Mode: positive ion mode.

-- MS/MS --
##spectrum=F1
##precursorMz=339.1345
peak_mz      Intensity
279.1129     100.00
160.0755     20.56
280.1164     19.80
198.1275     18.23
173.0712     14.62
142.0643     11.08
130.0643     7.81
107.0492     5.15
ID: Ion formula probably C19H19N2O4+. A better scan would help confirm this. Retention time: 224 s.
Fragment ions: 279.1129: C17H15N2O2+ loss of C2H4O2; 198.1275: C14H16N+; 173.0712: C10H9N2O+; 160.0755: C10H10NO+; 142.0643: C10H8N+; 130.0643: C9H8N+; 107.0492: C7H7O+

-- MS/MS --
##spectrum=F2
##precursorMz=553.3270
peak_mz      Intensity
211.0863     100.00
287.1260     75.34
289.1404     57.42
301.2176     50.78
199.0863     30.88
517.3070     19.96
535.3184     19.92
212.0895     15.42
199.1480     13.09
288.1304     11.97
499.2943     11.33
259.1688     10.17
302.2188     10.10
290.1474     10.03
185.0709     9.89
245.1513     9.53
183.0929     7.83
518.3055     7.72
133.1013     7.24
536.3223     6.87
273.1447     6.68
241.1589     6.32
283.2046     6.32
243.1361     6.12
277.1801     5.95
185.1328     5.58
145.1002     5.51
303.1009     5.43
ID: Ion formula probably C32H45N2O6+. Retention time: 228 s.

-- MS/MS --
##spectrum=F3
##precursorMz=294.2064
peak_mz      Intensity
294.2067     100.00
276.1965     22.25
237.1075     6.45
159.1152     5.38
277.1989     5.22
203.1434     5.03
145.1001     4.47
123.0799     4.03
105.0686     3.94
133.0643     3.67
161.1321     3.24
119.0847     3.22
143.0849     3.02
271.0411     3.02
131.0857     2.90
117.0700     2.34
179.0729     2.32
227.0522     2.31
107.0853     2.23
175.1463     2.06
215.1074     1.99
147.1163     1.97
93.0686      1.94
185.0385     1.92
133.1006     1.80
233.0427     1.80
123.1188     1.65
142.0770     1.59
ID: Ion formula C17H28NO3+; adduct and structure open. Retention time: 183 s.

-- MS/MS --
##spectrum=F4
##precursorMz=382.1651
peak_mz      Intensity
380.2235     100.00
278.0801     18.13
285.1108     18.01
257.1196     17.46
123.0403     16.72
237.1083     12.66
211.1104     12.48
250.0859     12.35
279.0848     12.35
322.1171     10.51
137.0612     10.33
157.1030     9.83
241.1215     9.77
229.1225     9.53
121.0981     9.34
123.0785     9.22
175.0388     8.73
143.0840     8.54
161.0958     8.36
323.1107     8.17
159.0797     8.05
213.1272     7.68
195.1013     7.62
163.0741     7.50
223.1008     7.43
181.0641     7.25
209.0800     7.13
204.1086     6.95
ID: Ion formula C22H24NO5+; adduct and structure open. A better scan would help confirm this. Some main peaks are unassigned, so the spectrum may be mixed. Retention time: 216 s.

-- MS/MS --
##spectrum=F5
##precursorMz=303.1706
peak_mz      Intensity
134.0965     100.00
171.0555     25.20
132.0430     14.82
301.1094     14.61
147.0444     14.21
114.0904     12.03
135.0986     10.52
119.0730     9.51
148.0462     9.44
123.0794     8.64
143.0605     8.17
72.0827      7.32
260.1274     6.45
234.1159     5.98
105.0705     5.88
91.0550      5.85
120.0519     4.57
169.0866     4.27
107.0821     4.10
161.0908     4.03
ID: Ion formula probably C17H23N2O3+. Retention time: 197 s.
Fragment ions: 260.1274: C15H18NO3+ loss of C2H5N; 171.0555: C10H7N2O+; 161.0908: C6H13N2O3+; 147.0444: C9H7O2+; 143.0605: C9H7N2+; 134.0965: C9H12N+; 123.0794: C8H11O+; 114.0904: C6H12NO+; 107.0821: C3H11N2O2+; 105.0705: C8H9+; 91.0550: C7H7+

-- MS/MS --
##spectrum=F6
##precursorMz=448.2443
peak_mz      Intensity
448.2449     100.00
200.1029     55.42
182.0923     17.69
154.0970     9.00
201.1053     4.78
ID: Small ions: 154.0970 C7H12N3O+. Formula candidates: C23H34N3O6+, score 0.47. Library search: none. Retention time: 206 s.

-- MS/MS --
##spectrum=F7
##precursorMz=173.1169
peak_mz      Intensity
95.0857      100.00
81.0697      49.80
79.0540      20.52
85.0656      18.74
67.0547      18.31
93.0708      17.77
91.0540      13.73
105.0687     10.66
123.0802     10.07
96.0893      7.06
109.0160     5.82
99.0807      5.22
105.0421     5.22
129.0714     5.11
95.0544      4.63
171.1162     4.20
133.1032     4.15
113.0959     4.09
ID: Ion C9H17O3+, likely [M+H]+ of C9H16O3; structure open. Retention time: 193 s.
Fragment ions: 123.0802: C8H11O+ loss of CH6O2; 113.0959: C7H13O+ loss of C2H4O2; 105.0687: C8H9+ loss of CH8O3; 99.0807: C6H11O+ loss of C3H6O2; 95.0857: C7H11+ loss of C2H6O3; 91.0540: C7H7+ loss of C2H10O3; 85.0656: C5H9O+ loss of C4H8O2; 81.0697: C6H9+ loss of C3H8O3; 79.0540: C6H7+ loss of C3H10O3; 67.0547: C5H7+

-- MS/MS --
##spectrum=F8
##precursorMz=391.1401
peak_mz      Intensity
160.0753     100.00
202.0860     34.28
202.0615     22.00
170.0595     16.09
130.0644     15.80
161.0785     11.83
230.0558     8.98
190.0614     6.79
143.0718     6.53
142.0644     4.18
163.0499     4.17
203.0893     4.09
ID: Ion C21H19N4O4+, likely [M+H]+ of C21H18N4O4; structure open. Retention time: 228 s.
Possible structures for C21H18N4O4 [M+H]+ (probability): COC(=O)C(Cc1c[nH]c2ccccc12)NC(=O)c1n[nH]c(=O)c2ccccc12 14%; something else 86%
Fragment ions: 230.0558: C11H8N3O3+; 202.0860: C12H12NO2+; 202.0615: C10H8N3O2+; 190.0614: C9H8N3O2+; 170.0595: C11H8NO+; 163.0499: C8H7N2O2+; 160.0753: C10H10NO+; 142.0644: C10H8N+; 130.0644: C9H8N+

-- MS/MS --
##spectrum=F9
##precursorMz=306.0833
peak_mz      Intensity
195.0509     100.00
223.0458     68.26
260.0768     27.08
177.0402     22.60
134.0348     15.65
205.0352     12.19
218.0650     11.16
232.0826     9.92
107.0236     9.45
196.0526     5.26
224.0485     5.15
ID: Losses from the precursor: CH2O2 to 260.0768, C5H7NO3 to 177.0402. Formula candidates: C12H20NO4S2+, score 0.17. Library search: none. Retention time: 214 s.

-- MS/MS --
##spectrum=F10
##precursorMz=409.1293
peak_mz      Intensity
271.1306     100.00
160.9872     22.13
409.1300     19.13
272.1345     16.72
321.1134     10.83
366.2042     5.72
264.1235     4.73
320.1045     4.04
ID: Ion C18H26NaO7S+, likely [M+Na]+ of C18H26O7S; structure open. Another ion of the same compound would help confirm this. Retention time: 202 s.
Fragment ions: 409.1300: precursor; 321.1134: C15H22NaO4S+ loss of C3H4O3; 271.1306: C15H20NaO3+; 160.9872: C3H6NaO4S+

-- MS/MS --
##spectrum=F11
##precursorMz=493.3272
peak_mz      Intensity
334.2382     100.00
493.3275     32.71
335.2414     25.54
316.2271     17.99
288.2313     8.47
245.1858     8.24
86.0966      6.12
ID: Ion formula probably C27H45N2O6+. Retention time: 226 s.
Fragment ions: 493.3275: precursor; 334.2382: C20H32NO3+; 316.2271: C20H30NO2+; 288.2313: C19H30NO+; 245.1858: C12H25N2O3+; 86.0966: C5H12N+

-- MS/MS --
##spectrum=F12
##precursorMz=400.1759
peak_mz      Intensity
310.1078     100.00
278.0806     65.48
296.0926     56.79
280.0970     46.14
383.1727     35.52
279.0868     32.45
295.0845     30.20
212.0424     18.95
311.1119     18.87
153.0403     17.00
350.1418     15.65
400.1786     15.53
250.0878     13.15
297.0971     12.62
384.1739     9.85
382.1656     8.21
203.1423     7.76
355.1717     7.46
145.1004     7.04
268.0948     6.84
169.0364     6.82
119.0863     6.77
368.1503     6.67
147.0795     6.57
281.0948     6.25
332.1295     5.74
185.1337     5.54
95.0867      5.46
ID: Ion formula probably C22H26NO6+. Retention time: 204 s.

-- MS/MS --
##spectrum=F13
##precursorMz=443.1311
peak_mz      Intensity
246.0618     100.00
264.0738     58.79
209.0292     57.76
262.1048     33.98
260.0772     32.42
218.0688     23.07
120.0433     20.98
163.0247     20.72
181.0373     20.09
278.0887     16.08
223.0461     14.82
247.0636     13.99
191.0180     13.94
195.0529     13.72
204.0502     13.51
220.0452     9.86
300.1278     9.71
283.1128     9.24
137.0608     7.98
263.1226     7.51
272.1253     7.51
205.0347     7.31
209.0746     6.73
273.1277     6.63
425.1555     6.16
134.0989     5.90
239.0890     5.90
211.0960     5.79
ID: Ion C19H19N6O7+, likely [M+H]+ of C19H18N6O7; structure open. Likely class: Pteridines and derivatives. Retention time: 196 s.
Possible structures for C19H18N6O7 [M+H]+ (probability): Terrelumamide B, COC(=O)c1ccccc1NC(=O)C(CO)NC(=O)c1cnc2c(n1)c(=O)[nH]c(=O)n2C 39%; Penilumamide K, CC(O)C(NC(=O)c1cnc2c(n1)c(=O)[nH]c(=O)n2C)C(=O)Nc1ccccc1C(=O)O 16%; Penilumamide H, Cn1c(=O)c2nc(C(=O)NC(CO)C(=O)Nc3ccccc3C(=O)O)cnc2n(C)c1=O 6%; something else 39%
Fragment ions: 278.0887: C11H12N5O4+; 264.0738: C12H12N2O5+•; 262.1048: C12H14N4O3+•; 260.0772: C11H10N5O3+; 246.0618: C10H8N5O3+; 239.0890: C8H11N6O3+; 223.0461: C8H7N4O4+; 218.0688: C11H10N2O3+•; 211.0960: C11H15O4+; 209.0292: C7H5N4O4+; 204.0502: C7H10NO6+; 191.0180: C6H7O7+; 120.0433: C7H6NO+

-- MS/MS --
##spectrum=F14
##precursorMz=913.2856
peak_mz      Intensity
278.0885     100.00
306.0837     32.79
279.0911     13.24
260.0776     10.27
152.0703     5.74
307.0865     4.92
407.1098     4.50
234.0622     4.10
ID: Ion C40H41N12O14+, likely [2M+H]+ of C20H20N6O7; structure open. Another ion of the same compound would help confirm this. Retention time: 213 s.
Fragment ions: 260.0776: C11H10N5O3+; 234.0622: C9H8N5O3+; 152.0703: C8H10NO2+

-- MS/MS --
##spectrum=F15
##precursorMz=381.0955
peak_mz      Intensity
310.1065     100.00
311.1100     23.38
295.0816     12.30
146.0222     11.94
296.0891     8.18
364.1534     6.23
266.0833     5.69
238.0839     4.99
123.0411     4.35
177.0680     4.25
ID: Ion formula probably C20H14N4NaO3+. A better scan would help confirm this. Retention time: 221 s.

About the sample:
Organism: Aspergillus fimeti
Acquired on: impact HD
Preparation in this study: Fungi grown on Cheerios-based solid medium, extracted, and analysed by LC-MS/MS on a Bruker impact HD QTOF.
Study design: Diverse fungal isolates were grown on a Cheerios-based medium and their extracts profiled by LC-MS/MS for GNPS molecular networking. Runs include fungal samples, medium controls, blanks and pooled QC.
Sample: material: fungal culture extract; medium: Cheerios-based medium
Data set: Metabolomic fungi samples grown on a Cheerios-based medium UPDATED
